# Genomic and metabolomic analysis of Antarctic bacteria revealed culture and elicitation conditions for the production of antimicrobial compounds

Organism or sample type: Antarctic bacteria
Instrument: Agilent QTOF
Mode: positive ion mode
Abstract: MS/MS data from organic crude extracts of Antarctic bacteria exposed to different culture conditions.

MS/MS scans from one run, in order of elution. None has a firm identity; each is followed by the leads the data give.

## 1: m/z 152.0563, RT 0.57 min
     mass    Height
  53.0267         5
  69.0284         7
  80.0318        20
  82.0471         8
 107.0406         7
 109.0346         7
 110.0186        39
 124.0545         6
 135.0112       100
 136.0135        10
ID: Ion formula probably C5H6N5O+. This scan alone may not settle the call. Some main peaks are unassigned, so the spectrum may be mixed.

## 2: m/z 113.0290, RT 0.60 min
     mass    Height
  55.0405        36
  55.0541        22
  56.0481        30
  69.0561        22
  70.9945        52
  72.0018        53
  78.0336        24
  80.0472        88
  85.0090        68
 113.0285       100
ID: Unknown.

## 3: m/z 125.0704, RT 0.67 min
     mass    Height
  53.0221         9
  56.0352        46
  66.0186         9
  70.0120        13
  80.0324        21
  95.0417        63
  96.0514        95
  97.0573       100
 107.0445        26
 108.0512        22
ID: Ion formula C6H9N2O+; adduct and structure open. This scan alone may not settle the call. Some main peaks are unassigned, so the spectrum may be mixed.

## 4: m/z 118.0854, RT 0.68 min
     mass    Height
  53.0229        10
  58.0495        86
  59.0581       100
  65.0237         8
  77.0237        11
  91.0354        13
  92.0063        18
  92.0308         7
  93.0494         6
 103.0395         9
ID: Ion formula probably C5H12NO2+. This scan alone may not settle the call. Some main peaks are unassigned, so the spectrum may be mixed.

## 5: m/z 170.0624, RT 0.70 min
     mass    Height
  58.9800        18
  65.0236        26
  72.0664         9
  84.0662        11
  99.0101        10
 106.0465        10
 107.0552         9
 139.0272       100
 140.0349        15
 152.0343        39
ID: Ion formula probably C8H12NOS+. This scan alone may not settle the call. Some main peaks are unassigned, so the spectrum may be mixed.

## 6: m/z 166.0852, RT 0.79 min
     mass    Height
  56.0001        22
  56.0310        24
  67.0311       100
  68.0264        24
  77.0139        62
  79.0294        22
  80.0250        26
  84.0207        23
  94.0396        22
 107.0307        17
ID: Likely formula C9H11NO2 ([M+H]+, ion C9H12NO2+). Some main peaks are unassigned, so the spectrum may be mixed.

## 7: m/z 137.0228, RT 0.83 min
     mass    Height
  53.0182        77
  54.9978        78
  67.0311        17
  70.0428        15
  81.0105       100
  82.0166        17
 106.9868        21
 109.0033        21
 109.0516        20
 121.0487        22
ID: Ion formula probably C7H5O3+. This scan alone may not settle the call. Some main peaks are unassigned, so the spectrum may be mixed.

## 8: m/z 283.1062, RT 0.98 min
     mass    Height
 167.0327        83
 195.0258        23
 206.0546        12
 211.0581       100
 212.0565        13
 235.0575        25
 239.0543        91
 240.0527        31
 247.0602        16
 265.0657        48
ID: Ion formula C16H15N2O3+; adduct and structure open. This scan alone may not settle the call. Some main peaks are unassigned, so the spectrum may be mixed.

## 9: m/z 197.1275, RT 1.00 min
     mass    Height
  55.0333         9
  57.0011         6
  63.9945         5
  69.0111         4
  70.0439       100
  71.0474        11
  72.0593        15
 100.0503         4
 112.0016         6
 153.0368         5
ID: Ion formula C10H17N2O2+; adduct and structure open. This scan alone may not settle the call. Some main peaks are unassigned, so the spectrum may be mixed.

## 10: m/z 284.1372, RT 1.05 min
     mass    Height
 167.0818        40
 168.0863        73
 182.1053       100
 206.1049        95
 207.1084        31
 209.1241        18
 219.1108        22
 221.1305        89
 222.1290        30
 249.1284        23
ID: Ion formula probably C16H18N3O2+. This scan alone may not settle the call.

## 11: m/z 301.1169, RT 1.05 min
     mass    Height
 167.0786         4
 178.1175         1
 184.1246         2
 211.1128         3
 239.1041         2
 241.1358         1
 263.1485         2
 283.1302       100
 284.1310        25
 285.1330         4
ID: Ion formula C16H17N2O4+; adduct and structure open. This scan alone may not settle the call. Some main peaks are unassigned, so the spectrum may be mixed.

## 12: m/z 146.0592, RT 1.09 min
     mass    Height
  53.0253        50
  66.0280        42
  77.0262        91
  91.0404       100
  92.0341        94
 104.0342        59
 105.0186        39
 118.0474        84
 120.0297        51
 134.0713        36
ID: Ion formula probably C9H8NO+. This scan alone may not settle the call.

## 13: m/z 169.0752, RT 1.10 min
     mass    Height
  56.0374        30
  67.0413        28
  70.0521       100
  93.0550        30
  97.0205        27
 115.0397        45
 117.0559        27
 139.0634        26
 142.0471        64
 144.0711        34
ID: Ion formula C11H9N2+; adduct and structure open. This scan alone may not settle the call.

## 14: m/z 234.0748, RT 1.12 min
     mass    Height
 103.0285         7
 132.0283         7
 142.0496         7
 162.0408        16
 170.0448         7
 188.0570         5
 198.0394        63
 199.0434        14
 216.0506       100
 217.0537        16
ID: Ion formula probably C12H12NO4+. This scan alone may not settle the call. Some main peaks are unassigned, so the spectrum may be mixed.

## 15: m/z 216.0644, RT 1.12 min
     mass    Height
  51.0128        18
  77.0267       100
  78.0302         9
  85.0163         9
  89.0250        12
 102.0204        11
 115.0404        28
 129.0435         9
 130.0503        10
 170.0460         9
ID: Ion formula C12H10NO3+; adduct and structure open. This scan alone may not settle the call.

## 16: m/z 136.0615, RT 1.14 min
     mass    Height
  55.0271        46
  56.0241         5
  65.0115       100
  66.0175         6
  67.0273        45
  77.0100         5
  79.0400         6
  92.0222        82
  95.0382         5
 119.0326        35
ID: Ion formula C5H6N5+; adduct and structure open. This scan alone may not settle the call. Some main peaks are unassigned, so the spectrum may be mixed.

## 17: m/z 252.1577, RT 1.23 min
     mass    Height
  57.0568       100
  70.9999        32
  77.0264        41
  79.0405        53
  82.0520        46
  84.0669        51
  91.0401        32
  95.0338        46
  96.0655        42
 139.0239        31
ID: Ion formula C14H22NO3+; adduct and structure open. This scan alone may not settle the call.

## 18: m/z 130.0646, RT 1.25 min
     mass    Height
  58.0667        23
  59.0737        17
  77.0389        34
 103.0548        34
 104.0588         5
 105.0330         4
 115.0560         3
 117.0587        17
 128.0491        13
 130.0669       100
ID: Precursor loses HCN to 103.0548. By mass alone: 103.0548 C8H7+, 77.0389 C6H5+.

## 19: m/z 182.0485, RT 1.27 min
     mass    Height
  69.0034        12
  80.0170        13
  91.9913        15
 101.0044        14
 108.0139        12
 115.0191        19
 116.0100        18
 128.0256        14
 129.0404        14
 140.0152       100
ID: [M+H]+ of C6H7N5S; best candidate, uncertain: 6-Methylthioguanine, CSc1nc(N)nc2[nH]cnc12. This scan alone may not settle the call.
Candidates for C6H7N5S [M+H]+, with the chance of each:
- 6-Methylthioguanine, CSc1nc(N)nc2[nH]cnc12: 0.57
- other: 0.43

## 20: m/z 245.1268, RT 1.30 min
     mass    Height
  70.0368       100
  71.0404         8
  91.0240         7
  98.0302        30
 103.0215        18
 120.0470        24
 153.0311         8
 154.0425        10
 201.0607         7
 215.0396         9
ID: Ion formula probably C14H17N2O2+. This scan alone may not settle the call. Some main peaks are unassigned, so the spectrum may be mixed.

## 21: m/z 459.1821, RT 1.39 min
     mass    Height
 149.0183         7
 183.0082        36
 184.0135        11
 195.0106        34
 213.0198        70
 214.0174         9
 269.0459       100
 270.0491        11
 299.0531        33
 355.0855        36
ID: Likely formula C19H32O11 ([M+Na]+, ion C19H32NaO11+). Likely class: Carboxylic acids and derivatives. This scan alone may not settle the call.
Candidates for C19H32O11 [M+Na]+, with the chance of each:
- CC(O)CC(=O)OC(C)CC(=O)OC(C)CC(=O)OC(C)CC(=O)OCC(O)CO: 0.35
- other: 0.65
Annotated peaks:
- 269.0459 C6H14NaO10+
- 195.0106 C3H8NaO8+

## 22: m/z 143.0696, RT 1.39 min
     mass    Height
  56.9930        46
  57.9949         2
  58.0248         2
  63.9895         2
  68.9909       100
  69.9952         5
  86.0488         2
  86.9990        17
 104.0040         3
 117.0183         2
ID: Ion formula probably C7H11O3+. This scan alone may not settle the call. Some main peaks are unassigned, so the spectrum may be mixed.

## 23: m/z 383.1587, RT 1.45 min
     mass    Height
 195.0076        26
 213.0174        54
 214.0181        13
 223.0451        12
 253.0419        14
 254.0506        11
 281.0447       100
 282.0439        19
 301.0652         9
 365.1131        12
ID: Ion formula probably C21H23N2O5+.
Annotated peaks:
- 281.0447 C16H9O5+

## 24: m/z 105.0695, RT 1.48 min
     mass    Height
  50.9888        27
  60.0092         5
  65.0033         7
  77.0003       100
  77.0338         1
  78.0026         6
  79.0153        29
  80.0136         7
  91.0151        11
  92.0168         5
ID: Ion formula C8H9+; adduct and structure open. This scan alone may not settle the call. Some main peaks are unassigned, so the spectrum may be mixed.

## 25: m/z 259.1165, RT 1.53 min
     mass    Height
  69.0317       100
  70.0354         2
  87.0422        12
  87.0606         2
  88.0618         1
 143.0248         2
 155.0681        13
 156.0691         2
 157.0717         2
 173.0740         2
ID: Ion formula probably C12H19O6+.
Candidates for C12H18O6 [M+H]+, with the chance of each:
- CC=CC(=O)OCC(O)C(O)COC(=O)C=CC: 0.30
- 3-[3-[(Z)-but-2-enoyl]oxybutanoyloxy]butanoic acid, CC=CC(=O)OC(C)CC(=O)OC(C)CC(=O)O: 0.08
- 4,8,12-trimethyl-1,5,9-trioxacyclododecane-2,6,10-trione, CC1CC(=O)OC(C)CC(=O)OC(C)CC(=O)O1: 0.07
- C=C(C)C(=O)OCC(O)C(O)COC(=O)C(=C)C: 0.06
- other: 0.49
Annotated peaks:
- 87.0422 C4H7O2+
- 69.0317 C4H5O+

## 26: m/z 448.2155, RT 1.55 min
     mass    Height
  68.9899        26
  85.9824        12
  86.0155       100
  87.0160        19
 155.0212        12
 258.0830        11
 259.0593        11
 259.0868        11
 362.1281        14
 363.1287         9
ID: Ion formula probably C20H34NO10+. Another ion of the same compound would help confirm this.
Annotated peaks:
- 363.1287 C15H23O10+ (loss of C5H11N)
- 258.0830 C7H16NO9+

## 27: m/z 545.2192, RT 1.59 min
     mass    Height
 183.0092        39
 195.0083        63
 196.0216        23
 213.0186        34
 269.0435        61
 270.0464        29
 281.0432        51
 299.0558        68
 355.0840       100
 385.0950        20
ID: Ion formula probably C23H38NaO13+. This scan alone may not settle the call.

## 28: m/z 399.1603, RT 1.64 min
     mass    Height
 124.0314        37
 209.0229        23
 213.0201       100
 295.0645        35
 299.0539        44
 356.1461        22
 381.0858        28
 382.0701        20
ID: Ion formula C17H28NaO9+; adduct and structure open. This scan alone may not settle the call.

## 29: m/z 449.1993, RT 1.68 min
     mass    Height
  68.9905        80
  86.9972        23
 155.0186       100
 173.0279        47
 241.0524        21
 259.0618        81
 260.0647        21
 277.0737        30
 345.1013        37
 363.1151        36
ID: Ion formula C20H33O11+; adduct and structure open. This scan alone may not settle the call. Some main peaks are unassigned, so the spectrum may be mixed.

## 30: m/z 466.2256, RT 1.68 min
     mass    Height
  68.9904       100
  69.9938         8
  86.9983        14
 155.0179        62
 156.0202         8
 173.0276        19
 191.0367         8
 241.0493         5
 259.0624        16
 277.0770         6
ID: Ion formula C20H36NO11+; adduct and structure open. This scan alone may not settle the call. Some main peaks are unassigned, so the spectrum may be mixed.

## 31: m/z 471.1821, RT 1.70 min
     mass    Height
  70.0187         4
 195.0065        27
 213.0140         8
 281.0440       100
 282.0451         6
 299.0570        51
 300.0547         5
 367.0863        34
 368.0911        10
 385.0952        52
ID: Ion formula C20H32NaO11+; adduct and structure open. This scan alone may not settle the call.

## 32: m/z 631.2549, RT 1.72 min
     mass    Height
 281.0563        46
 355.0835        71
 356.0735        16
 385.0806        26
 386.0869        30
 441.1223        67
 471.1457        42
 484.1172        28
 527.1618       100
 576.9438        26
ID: Likely formula C27H44O15 ([M+Na]+, ion C27H44NaO15+). Likely class: Carboxylic acids and derivatives. This scan alone may not settle the call.
Candidates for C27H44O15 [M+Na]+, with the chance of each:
- CC(O)CC(=O)OC(C)CC(=O)OC(C)CC(=O)OC(C)CC(=O)OC(C)CC(=O)OC(C)CC(=O)OCC(O)CO (in silico): 0.15
- CC(O)CC(=O)OC(C)CC(=O)OC(C)CC(=O)OCC(O)COC(=O)CC(C)OC(=O)CC(C)OC(=O)CC(C)O: 0.04
- other: 0.81
Annotated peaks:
- 471.1457 C19H28NaO12+

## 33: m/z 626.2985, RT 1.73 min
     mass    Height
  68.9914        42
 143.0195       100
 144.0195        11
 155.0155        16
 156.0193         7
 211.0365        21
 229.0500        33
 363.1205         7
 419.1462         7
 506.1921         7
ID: Likely formula C27H44O15 ([M+NH4]+, ion C27H48NO15+). This scan alone may not settle the call.
Annotated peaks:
- 229.0500 C13H9O4+
- 211.0365 C13H7O3+
- 143.0195 C2H7O7+

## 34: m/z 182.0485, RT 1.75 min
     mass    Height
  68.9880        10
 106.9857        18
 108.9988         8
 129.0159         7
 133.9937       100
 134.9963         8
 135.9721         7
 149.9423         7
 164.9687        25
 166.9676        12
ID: Ion formula probably C6H8N5S+. This scan alone may not settle the call.
